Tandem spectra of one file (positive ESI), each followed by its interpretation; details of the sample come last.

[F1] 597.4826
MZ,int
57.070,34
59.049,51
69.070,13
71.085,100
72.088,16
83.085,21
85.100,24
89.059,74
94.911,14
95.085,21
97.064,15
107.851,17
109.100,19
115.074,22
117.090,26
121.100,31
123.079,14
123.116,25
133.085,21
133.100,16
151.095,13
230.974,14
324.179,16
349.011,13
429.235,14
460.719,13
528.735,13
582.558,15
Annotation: Fragments with one fitting formula: 83.085 C6H11+, 71.085 C5H11+, 69.070 C5H9+, 59.049 C3H7O+, 57.070 C4H9+. Elutes at 657 s.

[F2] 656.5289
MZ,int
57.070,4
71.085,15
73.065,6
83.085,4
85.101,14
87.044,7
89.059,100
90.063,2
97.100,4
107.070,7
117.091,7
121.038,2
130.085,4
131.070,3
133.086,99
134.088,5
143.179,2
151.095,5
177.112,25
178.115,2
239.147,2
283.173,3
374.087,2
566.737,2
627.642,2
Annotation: [M+NH4]+ of C34H70O10; a weak lead is CCCCCCCCCCCCCCCCOCCOCCOCCOCCOCCOCCOCCOCCOCCO or something close to it. Class: Organooxygen compounds. Elutes at 696 s.
Possible structures for C34H70O10 [M+NH4]+ (probability): CCCCCCCCCCCCCCCCOCCOCCOCCOCCOCCOCCOCCOCCOCCO: 0.40; none of these: 0.60
Peak formulas, by exact mass: 151.095 C6H15O4+; 117.091 C6H13O2+; 107.070 C4H11O3+; 87.044 C4H7O2+; 85.101 C6H13+; 83.085 C6H11+; 73.065 C4H9O+; 71.085 C5H11+; 57.070 C4H9+

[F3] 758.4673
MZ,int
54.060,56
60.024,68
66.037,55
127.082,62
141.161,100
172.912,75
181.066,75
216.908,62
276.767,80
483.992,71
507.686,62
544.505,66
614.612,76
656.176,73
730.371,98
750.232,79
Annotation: Likely siloxane background ion. A better scan would help confirm this. Elutes at 699 s.

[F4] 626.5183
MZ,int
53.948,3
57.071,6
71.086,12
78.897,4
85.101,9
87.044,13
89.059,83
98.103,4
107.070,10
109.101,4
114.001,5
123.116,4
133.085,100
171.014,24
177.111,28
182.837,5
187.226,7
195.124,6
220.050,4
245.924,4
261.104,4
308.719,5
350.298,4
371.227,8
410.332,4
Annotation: [M+NH4]+ of C33H68O9; a weak lead is CCCCCCCCCCCCCCCCCOCCOCCOCCOCCOCCOCCOCCOCCO or something close to it. Elutes at 710 s.
Possible structures for C33H68O9 [M+NH4]+ (probability): CCCCCCCCCCCCCCCCCOCCOCCOCCOCCOCCOCCOCCOCCO: 0.39; CCCCCCCCCCCCCCCOCC(C)OCC(C)OCCOCCOCCOCCOCCOCCO: 0.07; none of these: 0.54
Peak formulas, by exact mass: 371.227 C16H35O9+; 171.014 C3H7O8+; 123.116 C9H15+; 107.070 C4H11O3+; 87.044 C4H7O2+; 85.101 C6H13+; 71.086 C5H11+; 57.071 C4H9+

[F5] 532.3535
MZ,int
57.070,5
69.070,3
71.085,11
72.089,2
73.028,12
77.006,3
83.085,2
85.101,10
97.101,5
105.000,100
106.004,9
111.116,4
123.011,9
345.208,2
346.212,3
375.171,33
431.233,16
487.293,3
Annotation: Fragments with one fitting formula: 97.101 C7H13+, 85.101 C6H13+, 73.028 C3H5O2+, 71.085 C5H11+. Elutes at 730 s.

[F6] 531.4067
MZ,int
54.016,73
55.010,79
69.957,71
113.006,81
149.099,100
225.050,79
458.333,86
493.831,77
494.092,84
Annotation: The ion is C30H59O5S+. A better scan would help confirm this. Elutes at 731 s.

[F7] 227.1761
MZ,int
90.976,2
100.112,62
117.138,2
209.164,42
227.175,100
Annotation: Neutral losses: H2O to 209.164. Fragments with one fitting formula: 100.112 C6H14N+. Elutes at 739 s.

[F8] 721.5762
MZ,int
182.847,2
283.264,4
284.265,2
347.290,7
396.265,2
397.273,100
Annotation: Ion C42H82NaO5S+, likely [M+Na]+ of C42H82O5S; structure open. This ion alone may not settle the call. Elutes at 743 s.
Peak formulas, by exact mass: 397.273 C21H42NaO3S+; 347.290 C21H40NaO2+

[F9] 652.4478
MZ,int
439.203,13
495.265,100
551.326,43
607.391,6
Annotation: Ranked ion formulas (unconfirmed): C40H63NO4P+ (score 0.35, explains 72%). Elutes at 760 s.

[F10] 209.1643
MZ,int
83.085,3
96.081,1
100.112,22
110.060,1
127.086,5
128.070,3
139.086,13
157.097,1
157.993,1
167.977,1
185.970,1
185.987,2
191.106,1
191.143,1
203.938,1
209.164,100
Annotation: Ion C12H21N2O+, likely [M+H]+ of C12H20N2O; structure open. Elutes at 880 s.
Peak formulas, by exact mass: 209.164 C12H21N2O+ (precursor); 139.086 C7H11N2O+ loss of C5H10; 127.086 C6H11N2O+ loss of C6H10; 110.060 C6H8NO+ loss of C6H13N; 100.112 C6H14N+ loss of C6H7NO; 83.085 C6H11+ loss of C6H10N2O

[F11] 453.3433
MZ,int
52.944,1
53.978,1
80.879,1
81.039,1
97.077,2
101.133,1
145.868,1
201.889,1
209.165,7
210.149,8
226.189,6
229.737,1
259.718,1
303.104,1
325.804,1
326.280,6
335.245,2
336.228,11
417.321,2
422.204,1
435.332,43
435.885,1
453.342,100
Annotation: [M+H]+ of C24H44N4O4; best candidate, uncertain: O=C1CCCCC(=O)NCCCCCCNC(=O)CCCCC(=O)NCCCCCCN1. Elutes at 890 s.
Possible structures for C24H44N4O4 [M+H]+ (probability): O=C1CCCCC(=O)NCCCCCCNC(=O)CCCCC(=O)NCCCCCCN1: 0.61; O=C1CCCCCNC(=O)CCCCCNC(=O)CCCCCNC(=O)CCCCCN1: 0.08; none of these: 0.31
Peak formulas, by exact mass: 453.342 C24H45N4O4+ (precursor); 435.332 C24H43N4O3+ loss of H2O; 417.321 C24H41N4O2+ loss of 2 H2O; 336.228 C18H30N3O3+ loss of C6H15NO; 326.280 C18H36N3O2+ loss of C6H9NO2; 210.149 C12H20NO2+; 209.165 C12H21N2O+

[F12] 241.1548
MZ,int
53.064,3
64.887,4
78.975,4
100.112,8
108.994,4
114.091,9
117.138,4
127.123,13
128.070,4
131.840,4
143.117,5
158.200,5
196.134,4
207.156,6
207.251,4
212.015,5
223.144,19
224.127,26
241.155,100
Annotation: Ion C12H21N2O3+, likely [M+H]+ of C12H20N2O3; structure open. A better scan would help confirm this. Elutes at 957 s.
Peak formulas, by exact mass: 241.155 C12H21N2O3+ (precursor); 224.127 C12H18NO3+ loss of NH3; 223.144 C12H19N2O2+ loss of H2O; 143.117 C7H15N2O+ loss of C5H6O2; 128.070 C6H10NO2+ loss of C6H11NO; 127.123 C7H15N2+ loss of C5H6O3; 117.138 C6H17N2+ loss of C6H4O3; 114.091 C6H12NO+ loss of C6H9NO2; 100.112 C6H14N+ loss of C6H7NO3

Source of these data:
Source given for the study: environmental samples
Instrument: LTQ Orbitrap Elite
Latitude and longitude as deposited: 32.63 N, 117.14 W
Setting: coastal air
Method: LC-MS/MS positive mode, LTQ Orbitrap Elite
Material: aerosol
Project: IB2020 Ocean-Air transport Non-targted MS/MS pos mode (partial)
